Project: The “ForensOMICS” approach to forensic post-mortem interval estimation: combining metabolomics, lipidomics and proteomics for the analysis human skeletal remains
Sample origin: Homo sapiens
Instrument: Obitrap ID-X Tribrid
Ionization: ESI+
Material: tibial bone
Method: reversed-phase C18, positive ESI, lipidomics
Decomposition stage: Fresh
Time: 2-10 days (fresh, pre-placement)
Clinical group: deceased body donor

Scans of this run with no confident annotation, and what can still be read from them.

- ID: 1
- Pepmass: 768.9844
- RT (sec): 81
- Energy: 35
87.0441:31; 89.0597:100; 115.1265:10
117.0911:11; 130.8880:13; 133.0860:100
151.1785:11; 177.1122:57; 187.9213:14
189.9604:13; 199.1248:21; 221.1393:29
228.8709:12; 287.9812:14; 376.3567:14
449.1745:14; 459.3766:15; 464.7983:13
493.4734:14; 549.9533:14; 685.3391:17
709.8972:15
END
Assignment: Fragments with one fitting formula: 117.0911 C6H13O2+, 89.0597 C4H9O2+, 87.0441 C4H7O2+. Often a marker: 89.0597 (polyethylene glycol unit); isomers are possible.

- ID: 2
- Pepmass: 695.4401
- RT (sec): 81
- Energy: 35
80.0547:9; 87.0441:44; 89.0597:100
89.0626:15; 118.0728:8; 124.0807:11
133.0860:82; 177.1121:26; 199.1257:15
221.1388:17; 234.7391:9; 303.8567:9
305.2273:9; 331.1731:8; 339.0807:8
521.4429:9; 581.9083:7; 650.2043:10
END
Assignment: Fragments with one fitting formula: 89.0597 C4H9O2+, 87.0441 C4H7O2+. Often a marker: 89.0597 (polyethylene glycol unit); isomers are possible. The spectrum may be mixed.

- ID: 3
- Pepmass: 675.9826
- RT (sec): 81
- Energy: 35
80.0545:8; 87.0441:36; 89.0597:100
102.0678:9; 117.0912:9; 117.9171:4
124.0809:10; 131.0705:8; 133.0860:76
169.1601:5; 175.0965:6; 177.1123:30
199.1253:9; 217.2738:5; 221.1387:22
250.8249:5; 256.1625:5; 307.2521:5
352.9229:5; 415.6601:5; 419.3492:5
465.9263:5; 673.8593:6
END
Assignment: Fragments with one fitting formula: 131.0705 C6H11O3+, 117.0912 C6H13O2+, 89.0597 C4H9O2+, 87.0441 C4H7O2+. Often a marker: 89.0597 (polyethylene glycol unit); isomers are possible.

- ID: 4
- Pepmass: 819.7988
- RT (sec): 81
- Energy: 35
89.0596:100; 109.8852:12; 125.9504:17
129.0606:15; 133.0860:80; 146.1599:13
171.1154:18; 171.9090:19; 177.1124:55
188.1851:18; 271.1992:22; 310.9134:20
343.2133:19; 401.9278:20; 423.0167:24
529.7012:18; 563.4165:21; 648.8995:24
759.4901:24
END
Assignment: Fragments with one fitting formula: 89.0596 C4H9O2+. Often a marker: 89.0596 (polyethylene glycol unit); isomers are possible.

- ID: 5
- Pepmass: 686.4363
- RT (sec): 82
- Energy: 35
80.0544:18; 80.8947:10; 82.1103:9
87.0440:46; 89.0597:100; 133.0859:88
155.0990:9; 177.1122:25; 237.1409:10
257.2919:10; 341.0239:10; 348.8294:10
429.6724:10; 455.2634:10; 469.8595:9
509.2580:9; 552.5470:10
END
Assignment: Candidate ion formulas, none certain: C34H66NNaO9P+ (64% of fragment height). Fragments with one fitting formula: 89.0597 C4H9O2+, 87.0440 C4H7O2+. Often a marker: 89.0597 (polyethylene glycol unit); isomers are possible.

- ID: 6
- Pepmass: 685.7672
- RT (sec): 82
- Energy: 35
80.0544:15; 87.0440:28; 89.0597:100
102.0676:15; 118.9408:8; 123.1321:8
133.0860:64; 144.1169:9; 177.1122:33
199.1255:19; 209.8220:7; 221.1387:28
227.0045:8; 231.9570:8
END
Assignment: Fragments with one fitting formula: 89.0597 C4H9O2+, 87.0440 C4H7O2+. Often a marker: 89.0597 (polyethylene glycol unit); isomers are possible. The spectrum may be mixed.

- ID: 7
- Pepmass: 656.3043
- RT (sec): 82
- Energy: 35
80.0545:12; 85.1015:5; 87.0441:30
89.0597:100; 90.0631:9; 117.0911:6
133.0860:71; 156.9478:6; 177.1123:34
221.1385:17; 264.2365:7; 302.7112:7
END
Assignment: Candidate ion formulas, none certain: C33H47NNaO11+ (73% of fragment height). Fragments with one fitting formula: 117.0911 C6H13O2+, 89.0597 C4H9O2+, 87.0441 C4H7O2+, 85.1015 C6H13+. Often a marker: 89.0597 (polyethylene glycol unit); isomers are possible.

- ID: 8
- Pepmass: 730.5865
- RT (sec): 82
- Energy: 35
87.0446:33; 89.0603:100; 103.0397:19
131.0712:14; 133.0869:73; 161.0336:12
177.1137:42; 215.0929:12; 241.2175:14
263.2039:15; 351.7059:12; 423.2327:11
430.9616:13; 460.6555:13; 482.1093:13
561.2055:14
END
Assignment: Fragments with one fitting formula: 89.0603 C4H9O2+, 87.0446 C4H7O2+. Often a marker: 89.0603 (polyethylene glycol unit); isomers are possible. The spectrum may be mixed.
